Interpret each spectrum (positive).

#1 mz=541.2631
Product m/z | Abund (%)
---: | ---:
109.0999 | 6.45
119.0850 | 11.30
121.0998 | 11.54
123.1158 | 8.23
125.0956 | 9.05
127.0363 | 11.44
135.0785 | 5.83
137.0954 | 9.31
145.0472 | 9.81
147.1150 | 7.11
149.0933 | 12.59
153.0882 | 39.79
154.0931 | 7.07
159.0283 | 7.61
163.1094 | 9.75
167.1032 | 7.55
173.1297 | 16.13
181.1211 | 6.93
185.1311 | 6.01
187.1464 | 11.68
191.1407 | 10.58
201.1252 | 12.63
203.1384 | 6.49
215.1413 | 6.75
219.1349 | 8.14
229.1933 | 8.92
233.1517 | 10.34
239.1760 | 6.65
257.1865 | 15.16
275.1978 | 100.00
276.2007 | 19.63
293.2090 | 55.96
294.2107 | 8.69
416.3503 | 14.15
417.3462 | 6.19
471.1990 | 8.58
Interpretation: Ion C27H41O11+, likely [M+H]+ of C27H40O11; structure open. Confidence 0.77. It comes off at 217 s.
Peak assignments: 471.1990 = C26H31O8+ loss of CH10O3; 293.2090 = C18H29O3+; 275.1978 = C18H27O2+; 257.1865 = C18H25O+; 239.1760 = C18H23+; 233.1517 = C15H21O2+; 229.1933 = C17H25+; 219.1349 = C14H19O2+; 215.1413 = C15H19O+; 201.1252 = C14H17O+; 191.1407 = C13H19O+; 187.1464 = C14H19+; 185.1311 = C14H17+; 181.1211 = C11H17O2+; 173.1297 = C13H17+; 163.1094 = C11H15O+; 159.0283 = C6H7O5+; 147.1150 = C11H15+; 145.0472 = C6H9O4+; 137.0954 = C9H13O+; 135.0785 = C9H11O+; 125.0956 = C8H13O+; 123.1158 = C9H15+; 121.0998 = C9H13+; 119.0850 = C9H11+; 109.0999 = C8H13+

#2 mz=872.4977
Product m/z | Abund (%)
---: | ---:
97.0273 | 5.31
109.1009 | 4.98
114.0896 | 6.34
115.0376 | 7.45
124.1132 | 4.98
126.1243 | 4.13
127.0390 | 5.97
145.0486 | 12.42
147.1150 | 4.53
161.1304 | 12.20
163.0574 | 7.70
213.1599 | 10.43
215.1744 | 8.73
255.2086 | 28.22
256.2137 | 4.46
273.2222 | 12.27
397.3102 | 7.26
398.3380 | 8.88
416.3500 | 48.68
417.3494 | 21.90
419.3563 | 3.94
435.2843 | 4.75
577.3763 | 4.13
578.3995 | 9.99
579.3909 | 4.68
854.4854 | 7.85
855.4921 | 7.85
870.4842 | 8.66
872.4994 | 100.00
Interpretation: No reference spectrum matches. No confident formula. Precursor loses H2O to 854.4854. Small ions: 161.1304 C12H17+, 147.1150 C11H15+, 115.0376 C5H7O3+, 109.1009 C8H13+. It comes off at 215 s.

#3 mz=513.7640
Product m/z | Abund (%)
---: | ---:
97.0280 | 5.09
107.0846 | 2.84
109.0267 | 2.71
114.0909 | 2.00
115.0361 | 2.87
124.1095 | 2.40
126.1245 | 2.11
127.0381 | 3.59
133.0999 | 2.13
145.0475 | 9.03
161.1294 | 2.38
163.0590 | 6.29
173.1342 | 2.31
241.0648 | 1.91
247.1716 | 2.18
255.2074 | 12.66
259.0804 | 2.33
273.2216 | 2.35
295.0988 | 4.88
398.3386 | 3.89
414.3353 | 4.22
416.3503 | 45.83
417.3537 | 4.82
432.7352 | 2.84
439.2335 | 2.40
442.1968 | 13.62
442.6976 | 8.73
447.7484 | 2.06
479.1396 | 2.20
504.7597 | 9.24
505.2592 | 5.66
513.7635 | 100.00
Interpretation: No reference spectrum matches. No confident formula. Small ions: 107.0846 C8H11+, 97.0280 C5H5O2+. It comes off at 215 s.

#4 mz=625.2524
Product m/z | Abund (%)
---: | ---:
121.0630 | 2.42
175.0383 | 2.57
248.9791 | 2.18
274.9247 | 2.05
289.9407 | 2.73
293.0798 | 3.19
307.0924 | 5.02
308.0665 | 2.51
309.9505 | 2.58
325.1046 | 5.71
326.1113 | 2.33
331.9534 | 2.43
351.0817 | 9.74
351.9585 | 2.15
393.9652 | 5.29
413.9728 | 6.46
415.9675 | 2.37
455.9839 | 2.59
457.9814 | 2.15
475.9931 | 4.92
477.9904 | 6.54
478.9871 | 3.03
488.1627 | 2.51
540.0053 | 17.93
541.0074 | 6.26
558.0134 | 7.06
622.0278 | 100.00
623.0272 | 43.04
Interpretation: Tentative composition C36H37N2O8+. Some main peaks are unassigned, so the spectrum may be mixed. It comes off at 258 s.

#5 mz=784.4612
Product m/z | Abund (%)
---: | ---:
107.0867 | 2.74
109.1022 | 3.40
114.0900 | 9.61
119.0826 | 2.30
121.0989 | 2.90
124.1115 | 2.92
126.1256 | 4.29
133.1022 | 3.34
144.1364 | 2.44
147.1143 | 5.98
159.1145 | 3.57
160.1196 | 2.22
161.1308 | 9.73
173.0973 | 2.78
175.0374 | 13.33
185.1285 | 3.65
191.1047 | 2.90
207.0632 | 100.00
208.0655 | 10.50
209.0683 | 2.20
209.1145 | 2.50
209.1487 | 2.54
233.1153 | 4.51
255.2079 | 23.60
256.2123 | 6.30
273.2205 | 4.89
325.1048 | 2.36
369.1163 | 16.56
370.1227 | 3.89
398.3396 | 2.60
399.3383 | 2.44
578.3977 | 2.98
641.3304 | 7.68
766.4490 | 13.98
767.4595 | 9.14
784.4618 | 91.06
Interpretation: Ion C44H66NO11+, likely [M+H]+ of C44H65NO11; structure open. Likely class: Steroids and steroid derivatives. Confidence 0.89. It comes off at 224 s.
Ranked candidates for C44H65NO11 [M+H]+: COc1cc(C=CC(=O)OCC2OC(OC3CCC4(C)C(CCC5C4CCC4(C)C5CC5OC6(CCC(C)CN6)C(C)C54)C3)C(O)C(O)C2O)cc(OC)c1O (in silico), p=0.14; COc1cc(C=CC(=O)OC2C(OC3CCC4(C)C(CCC5C4CCC4(C)C5CC5OC6(CCC(C)CN6)C(C)C54)C3)OC(CO)C(O)C2O)cc(OC)c1O (in silico), p=0.05; none of these, p=0.81
Peak assignments: 784.4618 = C44H66NO11+ precursor; 766.4490 = C44H64NO10+ loss of H2O; 641.3304 = C36H49O10+ loss of C8H17NO; 369.1163 = C17H21O9+; 273.2205 = C19H29O+; 255.2079 = C19H27+; 233.1153 = C14H17O3+; 207.0632 = C11H11O4+; 175.0374 = C10H7O3+; 161.1308 = C12H17+; 147.1143 = C11H15+; 126.1256 = C8H16N+; 114.0900 = C6H12NO+

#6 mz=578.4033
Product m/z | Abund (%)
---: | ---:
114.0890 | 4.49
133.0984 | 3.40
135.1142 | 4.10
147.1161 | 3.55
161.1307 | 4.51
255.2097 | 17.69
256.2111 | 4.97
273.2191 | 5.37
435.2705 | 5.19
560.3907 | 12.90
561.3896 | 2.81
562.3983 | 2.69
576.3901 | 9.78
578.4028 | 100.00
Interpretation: [M+H]+ of C33H55NO7; a weak lead is CC1CCC2(NC1)OC1CC3C4CCC5CC(OC6OC(CO)C(O)C(O)C6O)CCC5(C)C4CCC3(C)C1C2C or something close to it. Likely class: Steroids and steroid derivatives. Confidence 0.52. It comes off at 257 s.
Ranked candidates for C33H55NO7 [M+H]+: CC1CCC2(NC1)OC1CC3C4CCC5CC(OC6OC(CO)C(O)C(O)C6O)CCC5(C)C4CCC3(C)C1C2C, p=0.38; Capsicastrine, CC1CCC(C(C)C2C(O)CC3C4CC=C5CC(OC6OC(CO)C(O)C(O)C6O)CCC5(C)C4CCC32C)NC1, p=0.06; none of these, p=0.56
Peak assignments: 578.4028 = C33H56NO7+ precursor; 560.3907 = C33H54NO6+ loss of H2O; 435.2705 = C25H39O6+ loss of C8H17NO; 273.2191 = C19H29O+; 255.2097 = C19H27+; 161.1307 = C12H17+; 147.1161 = C11H15+

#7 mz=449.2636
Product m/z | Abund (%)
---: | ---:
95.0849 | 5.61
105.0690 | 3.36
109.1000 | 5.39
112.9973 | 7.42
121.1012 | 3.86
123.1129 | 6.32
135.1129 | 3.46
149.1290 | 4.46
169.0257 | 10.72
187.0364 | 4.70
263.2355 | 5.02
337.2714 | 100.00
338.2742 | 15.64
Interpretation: [M+H]+ of C22H41O7P; a weak lead is CCCCCC=CCC=CCCCCCCCC(=O)OCC(O)COP(=O)(O)OC or something close to it. Likely class: Glycerophospholipids. Confidence 0.60. It comes off at 369 s.
Ranked candidates for C22H41O7P [M+H]+: CCCCCC=CCC=CCCCCCCCC(=O)OCC(O)COP(=O)(O)OC, p=0.60; CCCCCC=CCC=CCCCCCCCC(=O)OC(CO)COP(=O)(O)OC (in silico), p=0.04; none of these, p=0.36
Peak assignments: 337.2714 = C21H37O3+ loss of CH5O4P; 263.2355 = C18H31O+ loss of C4H11O6P; 187.0364 = C11H7O3+; 109.1000 = C8H13+; 95.0849 = C7H11+

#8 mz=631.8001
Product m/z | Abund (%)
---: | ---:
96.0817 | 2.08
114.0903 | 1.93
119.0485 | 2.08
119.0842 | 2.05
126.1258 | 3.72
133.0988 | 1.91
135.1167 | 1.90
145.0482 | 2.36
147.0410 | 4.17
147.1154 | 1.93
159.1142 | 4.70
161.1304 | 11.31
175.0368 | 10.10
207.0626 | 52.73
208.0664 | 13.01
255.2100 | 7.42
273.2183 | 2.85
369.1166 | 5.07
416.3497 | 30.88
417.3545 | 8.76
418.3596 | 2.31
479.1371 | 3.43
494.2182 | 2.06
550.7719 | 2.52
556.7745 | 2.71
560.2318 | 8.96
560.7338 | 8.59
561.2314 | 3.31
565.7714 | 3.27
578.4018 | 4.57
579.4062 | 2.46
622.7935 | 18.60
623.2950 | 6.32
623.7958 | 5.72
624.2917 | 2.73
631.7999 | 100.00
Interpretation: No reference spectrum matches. No confident formula. Small ions: 161.1304 C12H17+, 126.1258 C8H16N+. It comes off at 223 s.

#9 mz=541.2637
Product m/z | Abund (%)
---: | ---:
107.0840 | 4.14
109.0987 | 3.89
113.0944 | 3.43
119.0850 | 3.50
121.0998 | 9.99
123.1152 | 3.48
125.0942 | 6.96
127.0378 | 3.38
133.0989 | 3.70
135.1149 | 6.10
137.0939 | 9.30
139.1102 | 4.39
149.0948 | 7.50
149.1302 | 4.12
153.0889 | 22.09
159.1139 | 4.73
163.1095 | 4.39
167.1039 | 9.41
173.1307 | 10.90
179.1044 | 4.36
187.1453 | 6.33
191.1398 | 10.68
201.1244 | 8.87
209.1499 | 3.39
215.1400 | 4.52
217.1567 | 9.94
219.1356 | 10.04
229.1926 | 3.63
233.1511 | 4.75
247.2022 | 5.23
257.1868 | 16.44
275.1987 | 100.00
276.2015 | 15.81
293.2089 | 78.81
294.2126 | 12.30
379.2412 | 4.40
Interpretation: Ion C27H41O11+, likely [M+H]+ of C27H40O11; structure open. Confidence 0.79. It comes off at 227 s.
Peak assignments: 293.2089 = C18H29O3+; 275.1987 = C18H27O2+; 257.1868 = C18H25O+; 247.2022 = C17H27O+; 233.1511 = C15H21O2+; 219.1356 = C14H19O2+; 217.1567 = C15H21O+; 215.1400 = C15H19O+; 201.1244 = C14H17O+; 187.1453 = C14H19+; 179.1044 = C11H15O2+; 173.1307 = C13H17+; 163.1095 = C11H15O+; 153.0889 = C9H13O2+; 149.1302 = C11H17+; 149.0948 = C10H13O+; 139.1102 = C9H15O+; 137.0939 = C9H13O+; 135.1149 = C10H15+; 125.0942 = C8H13O+; 121.0998 = C9H13+; 107.0840 = C8H11+

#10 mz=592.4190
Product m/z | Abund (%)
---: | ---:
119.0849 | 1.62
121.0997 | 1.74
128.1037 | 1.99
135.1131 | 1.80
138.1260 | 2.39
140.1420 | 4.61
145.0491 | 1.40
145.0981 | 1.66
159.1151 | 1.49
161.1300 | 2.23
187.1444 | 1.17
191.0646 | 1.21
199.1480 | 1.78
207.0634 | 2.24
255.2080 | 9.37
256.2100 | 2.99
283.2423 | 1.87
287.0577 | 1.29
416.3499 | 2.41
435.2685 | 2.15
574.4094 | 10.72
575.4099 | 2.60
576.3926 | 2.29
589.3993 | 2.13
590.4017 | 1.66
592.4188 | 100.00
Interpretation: Ion C34H58NO7+, likely [M+H]+ of C34H57NO7; structure open. Likely class: Steroids and steroid derivatives. Confidence 0.86. It comes off at 220 s.
Ranked candidates for C34H57NO7 [M+H]+: CC1CCC2(OC3CC4C5CCC6CC(OC7OC(CO)C(O)C(O)C7O)CCC6(C)C5CCC4(C)C3C2C)N(C)C1 (in silico), p=0.18; none of these, p=0.82
Peak assignments: 592.4188 = C34H58NO7+ precursor; 576.3926 = C34H56O7+•; 435.2685 = C25H39O6+ loss of C9H19NO; 416.3499 = C27H46NO2+ loss of C7H12O5; 255.2080 = C19H27+; 207.0634 = C11H11O4+; 161.1300 = C12H17+; 159.1151 = C12H15+; 145.0491 = C6H9O4+; 140.1420 = C9H18N+; 138.1260 = C9H16N+; 121.0997 = C9H13+; 119.0849 = C9H11+

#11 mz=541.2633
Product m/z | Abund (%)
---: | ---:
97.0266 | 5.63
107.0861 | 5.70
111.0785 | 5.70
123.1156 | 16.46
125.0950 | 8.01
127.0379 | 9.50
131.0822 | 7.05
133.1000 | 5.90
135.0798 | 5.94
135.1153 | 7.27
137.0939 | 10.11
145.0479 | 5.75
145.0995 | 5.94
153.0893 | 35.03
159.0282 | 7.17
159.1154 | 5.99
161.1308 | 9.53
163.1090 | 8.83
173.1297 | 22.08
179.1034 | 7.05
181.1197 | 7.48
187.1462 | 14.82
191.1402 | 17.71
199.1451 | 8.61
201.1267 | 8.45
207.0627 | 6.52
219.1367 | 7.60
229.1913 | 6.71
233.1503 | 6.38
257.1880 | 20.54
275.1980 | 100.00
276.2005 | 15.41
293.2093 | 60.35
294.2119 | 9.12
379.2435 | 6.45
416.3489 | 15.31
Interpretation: Ion C27H41O11+, likely [M+H]+ of C27H40O11; structure open. Confidence 0.76. It comes off at 218 s.
Peak assignments: 379.2435 = C22H35O5+ loss of C5H6O6; 293.2093 = C18H29O3+; 275.1980 = C18H27O2+; 257.1880 = C18H25O+; 233.1503 = C15H21O2+; 229.1913 = C17H25+; 219.1367 = C14H19O2+; 207.0627 = C11H11O4+; 201.1267 = C14H17O+; 199.1451 = C15H19+; 191.1402 = C13H19O+; 187.1462 = C14H19+; 181.1197 = C11H17O2+; 173.1297 = C13H17+; 161.1308 = C12H17+; 159.1154 = C12H15+; 159.0282 = C6H7O5+; 153.0893 = C9H13O2+; 145.0995 = C11H13+; 145.0479 = C6H9O4+; 137.0939 = C9H13O+; 135.1153 = C10H15+; 135.0798 = C9H11O+; 133.1000 = C10H13+; 127.0379 = C6H7O3+; 125.0950 = C8H13O+; 123.1156 = C9H15+; 111.0785 = C7H11O+; 97.0266 = C5H5O2+

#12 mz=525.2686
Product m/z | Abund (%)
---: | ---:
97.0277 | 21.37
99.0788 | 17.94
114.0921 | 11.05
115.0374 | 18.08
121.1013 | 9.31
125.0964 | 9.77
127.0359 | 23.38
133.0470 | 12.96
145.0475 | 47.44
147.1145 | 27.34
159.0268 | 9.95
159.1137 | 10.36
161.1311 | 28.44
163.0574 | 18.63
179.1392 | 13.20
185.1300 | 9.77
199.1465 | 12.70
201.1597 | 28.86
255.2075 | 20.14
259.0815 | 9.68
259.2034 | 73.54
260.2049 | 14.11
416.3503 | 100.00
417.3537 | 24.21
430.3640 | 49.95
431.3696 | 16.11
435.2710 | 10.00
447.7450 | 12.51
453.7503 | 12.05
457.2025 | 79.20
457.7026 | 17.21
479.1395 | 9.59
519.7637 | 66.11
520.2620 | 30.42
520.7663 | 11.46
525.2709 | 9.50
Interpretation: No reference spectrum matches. No confident formula. Precursor loses C5H8 to 457.2025. Small ions: 161.1311 C12H17+, 115.0374 C5H7O3+. It comes off at 219 s.

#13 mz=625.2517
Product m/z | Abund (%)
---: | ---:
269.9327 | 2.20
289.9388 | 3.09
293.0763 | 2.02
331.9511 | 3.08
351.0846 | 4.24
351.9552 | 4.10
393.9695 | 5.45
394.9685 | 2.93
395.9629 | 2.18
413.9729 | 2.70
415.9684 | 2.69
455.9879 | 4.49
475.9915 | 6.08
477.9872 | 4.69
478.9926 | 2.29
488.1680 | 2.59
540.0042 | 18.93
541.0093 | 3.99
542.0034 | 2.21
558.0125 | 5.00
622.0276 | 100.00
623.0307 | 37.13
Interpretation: Tentative composition C36H37N2O8+. Some main peaks are unassigned, so the spectrum may be mixed. It comes off at 260 s.

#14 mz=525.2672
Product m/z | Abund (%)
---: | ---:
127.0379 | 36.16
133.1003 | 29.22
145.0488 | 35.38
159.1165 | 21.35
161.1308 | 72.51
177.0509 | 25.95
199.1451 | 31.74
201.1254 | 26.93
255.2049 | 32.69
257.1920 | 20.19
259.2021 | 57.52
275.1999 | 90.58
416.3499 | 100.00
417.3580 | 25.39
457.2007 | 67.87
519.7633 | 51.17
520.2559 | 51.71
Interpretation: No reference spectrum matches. No confident formula. Precursor loses C5H8 to 457.2007. Small ions: 161.1308 C12H17+, 159.1165 C12H15+, 133.1003 C10H13+. It comes off at 232 s.

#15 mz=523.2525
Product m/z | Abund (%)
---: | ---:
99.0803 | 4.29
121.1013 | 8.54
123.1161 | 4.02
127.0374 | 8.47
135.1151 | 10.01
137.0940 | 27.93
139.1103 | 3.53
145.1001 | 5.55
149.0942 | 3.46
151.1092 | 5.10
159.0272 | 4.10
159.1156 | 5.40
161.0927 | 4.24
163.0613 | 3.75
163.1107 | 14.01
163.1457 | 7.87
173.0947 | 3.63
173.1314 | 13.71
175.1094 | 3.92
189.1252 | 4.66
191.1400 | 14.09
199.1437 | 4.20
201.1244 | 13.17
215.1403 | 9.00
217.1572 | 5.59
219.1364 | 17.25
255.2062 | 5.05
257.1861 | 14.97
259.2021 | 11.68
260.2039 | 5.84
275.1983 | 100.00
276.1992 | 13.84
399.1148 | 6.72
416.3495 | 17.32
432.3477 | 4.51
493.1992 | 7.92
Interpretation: Tentative composition C27H39O10+. Confidence 0.65. It comes off at 226 s.
Ranked candidates for C27H38O10 [M+H]+: CC(C=CC1=C(C)C(=O)CCC1(C)C)=CC=CC(C)OC1OC(COC(=O)CC(=O)O)C(O)C(O)C1O (in silico), p=0.12; none of these, p=0.88
Peak assignments: 493.1992 = C25H33O10+ loss of C2H6; 275.1983 = C18H27O2+; 259.2021 = C18H27O+; 257.1861 = C18H25O+; 219.1364 = C14H19O2+; 217.1572 = C15H21O+; 215.1403 = C15H19O+; 201.1244 = C14H17O+; 191.1400 = C13H19O+; 189.1252 = C13H17O+; 173.1314 = C13H17+; 163.1457 = C12H19+; 163.1107 = C11H15O+; 159.1156 = C12H15+; 159.0272 = C6H7O5+; 151.1092 = C10H15O+; 145.1001 = C11H13+; 137.0940 = C9H13O+; 135.1151 = C10H15+; 127.0374 = C6H7O3+; 123.1161 = C9H15+; 99.0803 = C6H11O+

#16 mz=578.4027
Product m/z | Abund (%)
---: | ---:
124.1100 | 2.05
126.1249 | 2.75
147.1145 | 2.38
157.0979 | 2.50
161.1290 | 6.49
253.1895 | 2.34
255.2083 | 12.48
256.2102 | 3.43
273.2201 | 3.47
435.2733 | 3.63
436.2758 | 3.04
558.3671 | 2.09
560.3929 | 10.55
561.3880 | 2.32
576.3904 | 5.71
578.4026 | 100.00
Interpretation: Ion C33H56NO7+, likely [M+H]+ of C33H55NO7; structure open. Likely class: Steroids and steroid derivatives. This scan alone may not settle the call. Confidence 0.90. It comes off at 260 s.
Ranked candidates for C33H55NO7 [M+H]+: CC1CCC2(NC1)OC1CC3C4CCC5CC(OC6OC(CO)C(O)C(O)C6O)CCC5(C)C4CCC3(C)C1C2C, p=0.41; Capsicastrine, CC1CCC(C(C)C2C(O)CC3C4CC=C5CC(OC6OC(CO)C(O)C(O)C6O)CCC5(C)C4CCC32C)NC1, p=0.04; none of these, p=0.55
Peak assignments: 578.4026 = C33H56NO7+ precursor; 560.3929 = C33H54NO6+ loss of H2O; 436.2758 = C25H40O6+•; 273.2201 = C19H29O+; 255.2083 = C19H27+; 147.1145 = C11H15+; 124.1100 = C8H14N+

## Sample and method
Species: Solanum lycopersicum
Acquired on: maXis
Material: petiole
Method: maXis QTOF, C18, positive mode
Dataset: 3D Nightshade MaXis
